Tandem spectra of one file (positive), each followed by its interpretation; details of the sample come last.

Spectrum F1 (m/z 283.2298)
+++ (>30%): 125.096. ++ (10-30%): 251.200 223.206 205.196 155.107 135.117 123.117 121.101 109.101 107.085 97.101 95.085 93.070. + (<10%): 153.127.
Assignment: A weak lead: FA 16:2;O methyl ester, C17H30O3, [M+H]+. Estimated probability 0.81. Observed at 23.6 min.
Fragment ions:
- 251.200 C16H27O2+ (CH4O lost)
- 223.206 C15H27O+ (C2H4O2 lost)
- 205.196 C15H25+ (C2H6O3 lost)
- 155.107 C9H15O2+ (C8H16O lost)
- 153.127 C10H17O+ (C7H14O2 lost)
- 135.117 C10H15+ (C7H16O3 lost)
- 125.096 C8H13O+ (C9H18O2 lost)
- 123.117 C9H15+ (C8H16O3 lost)
- 121.101 C9H13+ (C8H18O3 lost)
- 109.101 C8H13+ (C9H18O3 lost)
- 107.085 C8H11+ (C9H20O3 lost)
- 97.101 C7H13+ (C10H18O3 lost)
- 95.085 C7H11+ (C10H20O3 lost)
- 93.070 C7H9+ (C10H22O3 lost)

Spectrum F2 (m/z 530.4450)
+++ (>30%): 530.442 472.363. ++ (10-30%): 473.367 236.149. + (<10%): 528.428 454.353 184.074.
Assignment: Tentative composition C30H60NO6+. A better scan would help confirm this. Estimated probability 0.87. Observed at 24.0 min.
Fragment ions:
- 530.442 precursor
- 472.363 C26H50NO6+ (C4H10 lost)
- 236.149 C10H22NO5+

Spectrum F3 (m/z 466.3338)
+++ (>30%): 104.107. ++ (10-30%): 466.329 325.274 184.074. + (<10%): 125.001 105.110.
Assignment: A weak lead: LPC O-15:1, C23H48NO6P, [M+H]+. Estimated probability 0.65. Observed at 24.2 min.
Fragment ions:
- 466.329 precursor
- 325.274 C20H37O3+ (C3H12NO3P lost)
- 184.074 C5H15NO4P+
- 104.107 C5H14NO+

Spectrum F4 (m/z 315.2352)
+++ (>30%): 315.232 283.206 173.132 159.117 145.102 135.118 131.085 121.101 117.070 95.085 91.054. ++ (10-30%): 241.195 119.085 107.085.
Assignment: A weak lead: FA 20:5;O methyl ester, C21H32O3, [M+H-H2O]+. Estimated probability 0.83. Observed at 24.3 min.
Fragment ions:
- 315.232 precursor
- 283.206 C20H27O+ (CH4O lost)
- 241.195 C18H25+ (C3H6O2 lost)
- 173.132 C13H17+ (C8H14O2 lost)
- 159.117 C12H15+ (C9H16O2 lost)
- 145.102 C11H13+ (C10H18O2 lost)
- 131.085 C10H11+ (C11H20O2 lost)
- 121.101 C9H13+ (C12H18O2 lost)
- 119.085 C9H11+ (C12H20O2 lost)
- 117.070 C9H9+ (C12H22O2 lost)
- 107.085 C8H11+
- 95.085 C7H11+
- 91.054 C7H7+

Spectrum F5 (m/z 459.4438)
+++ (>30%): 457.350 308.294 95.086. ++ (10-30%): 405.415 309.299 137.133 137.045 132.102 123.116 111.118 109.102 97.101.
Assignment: Fragments with one fitting formula: 137.133 C10H17+, 132.102 C6H14NO2+, 97.101 C7H13+, 95.086 C7H11+. Observed at 25.5 min.

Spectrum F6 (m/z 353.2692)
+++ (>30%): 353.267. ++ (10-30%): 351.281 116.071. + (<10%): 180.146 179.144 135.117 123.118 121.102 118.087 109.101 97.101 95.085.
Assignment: Tentative composition C19H38NaO4+. Another ion of the same compound would help confirm this. Observed at 25.5 min.

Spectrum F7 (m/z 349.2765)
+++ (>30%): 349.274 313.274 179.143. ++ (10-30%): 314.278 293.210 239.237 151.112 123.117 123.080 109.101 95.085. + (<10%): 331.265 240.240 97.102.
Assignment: Ion formula C22H37O3+; adduct and structure open. Estimated probability 0.92. Observed at 25.6 min.
Fragment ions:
- 349.274 precursor
- 293.210 C18H29O3+ (C4H8 lost)
- 239.237 C16H31O+ (C6H6O2 lost)
- 179.143 C12H19O+ (C10H18O2 lost)
- 151.112 C10H15O+ (C12H22O2 lost)
- 123.117 C9H15+
- 123.080 C8H11O+
- 109.101 C8H13+
- 97.102 C7H13+
- 95.085 C7H11+

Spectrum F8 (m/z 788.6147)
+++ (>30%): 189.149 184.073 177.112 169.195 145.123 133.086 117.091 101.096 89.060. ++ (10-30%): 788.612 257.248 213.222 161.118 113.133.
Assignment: Fragments with one fitting formula: 169.195 C12H25+, 161.118 C8H17O3+, 145.123 C8H17O2+, 133.086 C6H13O3+, 117.091 C6H13O2+, 113.133 C8H17+, 101.096 C6H13O+, 89.060 C4H9O2+. Possible markers: 133.086 (polyethylene glycol unit), 89.060 (polyethylene glycol unit). Observed at 25.9 min.

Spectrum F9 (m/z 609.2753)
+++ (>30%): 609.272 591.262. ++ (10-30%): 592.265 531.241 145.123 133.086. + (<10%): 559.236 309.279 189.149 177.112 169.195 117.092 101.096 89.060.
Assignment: C35H37N4O6+; most likely C35H36N4O6 as [M+H]+. No structure assigned. Estimated probability 0.76. Observed at 26.1 min.
Fragment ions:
- 609.272 precursor
- 591.262 C35H35N4O5+ (H2O lost)
- 559.236 C34H31N4O4+ (CH6O2 lost)
- 531.241 C33H31N4O3+ (C2H6O3 lost)
- 189.149 C10H21O3+
- 169.195 C12H25+
- 145.123 C8H17O2+
- 117.092 C6H13O2+
- 101.096 C6H13O+

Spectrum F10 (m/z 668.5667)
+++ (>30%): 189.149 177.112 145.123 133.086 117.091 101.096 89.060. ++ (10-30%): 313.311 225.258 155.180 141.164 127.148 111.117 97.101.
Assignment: Fragments with one fitting formula: 155.180 C11H23+, 145.123 C8H17O2+, 141.164 C10H21+, 133.086 C6H13O3+, 127.148 C9H19+, 111.117 C8H15+, 101.096 C6H13O+, 97.101 C7H13+, 89.060 C4H9O2+. Possible markers: 133.086 (polyethylene glycol unit), 89.060 (polyethylene glycol unit). Observed at 27.5 min.

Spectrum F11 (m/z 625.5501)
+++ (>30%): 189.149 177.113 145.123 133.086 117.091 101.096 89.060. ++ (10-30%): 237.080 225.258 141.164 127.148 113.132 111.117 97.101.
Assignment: Fragments with one fitting formula: 145.123 C8H17O2+, 141.164 C10H21+, 133.086 C6H13O3+, 127.148 C9H19+, 117.091 C6H13O2+, 113.132 C8H17+, 111.117 C8H15+, 101.096 C6H13O+, 97.101 C7H13+, 89.060 C4H9O2+. Possible markers: 133.086 (polyethylene glycol unit), 89.060 (polyethylene glycol unit). Observed at 27.5 min.

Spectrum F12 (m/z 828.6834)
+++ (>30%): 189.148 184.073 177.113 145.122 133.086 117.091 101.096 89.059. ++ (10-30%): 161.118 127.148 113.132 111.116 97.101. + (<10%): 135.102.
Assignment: Fragments with one fitting formula: 145.122 C8H17O2+, 135.102 C6H15O3+, 133.086 C6H13O3+, 127.148 C9H19+, 117.091 C6H13O2+, 113.132 C8H17+, 111.116 C8H15+, 101.096 C6H13O+, 97.101 C7H13+, 89.059 C4H9O2+. Possible markers: 133.086 (polyethylene glycol unit), 89.059 (polyethylene glycol unit). Observed at 27.9 min.

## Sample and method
Source given for the study: freshwater phytoplankton environmental sample
MS platform: impact
Material: plankton net biomass from pond surface water
Method: C18 reversed-phase, ESI positive, Bruker Impact HD QTOF
Extract: 75% methanol in water
Setting: eutrophic fishpond
Study: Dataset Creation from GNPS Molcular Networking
